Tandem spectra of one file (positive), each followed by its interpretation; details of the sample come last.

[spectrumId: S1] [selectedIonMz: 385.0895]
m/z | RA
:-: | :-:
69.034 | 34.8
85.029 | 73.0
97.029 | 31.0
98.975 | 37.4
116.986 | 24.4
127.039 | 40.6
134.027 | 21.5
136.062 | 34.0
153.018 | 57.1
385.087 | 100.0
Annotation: Fragments with one fitting formula: 136.062 C5H6N5+, 127.039 C6H7O3+, 97.029 C5H5O2+, 85.029 C4H5O2+. No formula scored well. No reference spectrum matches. CE 27.5.

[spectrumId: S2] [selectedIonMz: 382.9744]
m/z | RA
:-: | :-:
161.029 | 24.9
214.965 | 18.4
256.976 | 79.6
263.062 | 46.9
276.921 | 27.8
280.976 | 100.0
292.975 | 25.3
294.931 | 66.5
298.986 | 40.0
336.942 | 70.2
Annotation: No formula scored well. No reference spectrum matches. CE 27.5.

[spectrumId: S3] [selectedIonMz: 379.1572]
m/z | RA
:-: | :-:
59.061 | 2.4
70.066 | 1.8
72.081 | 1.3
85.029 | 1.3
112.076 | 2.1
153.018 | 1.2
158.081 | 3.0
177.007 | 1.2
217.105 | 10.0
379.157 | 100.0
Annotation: Mass differences fit C6H10O5 to 217.105. Fragments with one fitting formula: 112.076 C6H10NO+, 85.029 C4H5O2+, 72.081 C4H10N+. No formula scored well. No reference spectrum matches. CE 27.5.

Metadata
Study organism: Vernicia fordii
Instrument: Q Exactive
Data set: Reference metabolome of Vernicia fordii, several tissues, redundant spectra removed
